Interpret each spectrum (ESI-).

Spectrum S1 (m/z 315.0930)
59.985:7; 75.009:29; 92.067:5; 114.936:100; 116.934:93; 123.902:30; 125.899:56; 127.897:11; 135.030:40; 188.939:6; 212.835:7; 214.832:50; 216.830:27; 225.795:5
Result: Precursor loses C6H12O6 to 135.030. Formula: undetermined. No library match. The spectrum may be mixed. Observed at 13.4 min. Collision energy 77.

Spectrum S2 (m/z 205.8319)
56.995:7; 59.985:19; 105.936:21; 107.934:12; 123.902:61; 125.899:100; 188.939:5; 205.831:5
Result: Likely inorganic or metal-containing ion. Observed at 13.4 min. Collision energy 77.

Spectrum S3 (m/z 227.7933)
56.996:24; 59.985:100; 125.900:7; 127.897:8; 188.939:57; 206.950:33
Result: Likely inorganic or metal-containing ion. Observed at 13.3 min. Collision energy 77.

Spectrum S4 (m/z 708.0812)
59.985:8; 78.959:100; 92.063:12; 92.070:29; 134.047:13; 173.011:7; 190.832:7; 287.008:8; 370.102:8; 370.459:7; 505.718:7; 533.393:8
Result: Formula: undetermined. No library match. Observed at 13.4 min. Collision energy 77.

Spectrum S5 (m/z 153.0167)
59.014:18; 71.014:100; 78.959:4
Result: Formula: undetermined. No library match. Observed at 13.5 min. Collision energy 77.

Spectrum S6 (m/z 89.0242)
58.123:2; 59.014:6 [C2H3O2- (loss of CH2O)]; 62.491:2; 68.106:2; 71.014:6 [C3H3O2- (loss of H2O)]; 71.196:2; 89.024:100 [precursor]
Result: C3H5O3-; most likely C3H6O3 as [M-H]-. No structure assigned. Observed at 13.5 min. Collision energy 77.
Ranked candidates for C3H6O3 [M-H]-: 0.36 Glyceraldehyde, O=CC(O)CO | 0.08 Lactic acid, CC(O)C(=O)O | 0.05 3-hydroxypropionic acid, O=C(O)CCO | 0.04 3-(hydroxymethyl)oxiran-2-ol, OCC1OC1O | 0.47 something else

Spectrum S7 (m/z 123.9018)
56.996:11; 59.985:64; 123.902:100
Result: Likely inorganic or metal-containing ion. Observed at 13.4 min. Collision energy 77.

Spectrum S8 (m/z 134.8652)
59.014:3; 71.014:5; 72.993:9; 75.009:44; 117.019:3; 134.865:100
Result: Formula: undetermined. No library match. Observed at 13.5 min. Collision energy 77.

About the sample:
Instrument: Thermo Q Exactive Orbitrap
Study design: Ovarian cancer cell lines OVCAR-5 and CaOV3 and their carboplatin-resistant derivatives were compared by untargeted metabolomics to find features of chemoresistance. Media-only controls, extraction blanks and pooled QCs were also run.
Method: MS/MS negative mode
Run type: pooled QC
This injection: material: Cultured cells; chromatography: HILIC; SeQuant ZIC-pHILIC (150 x 4.2 mm, 5 um)
Title: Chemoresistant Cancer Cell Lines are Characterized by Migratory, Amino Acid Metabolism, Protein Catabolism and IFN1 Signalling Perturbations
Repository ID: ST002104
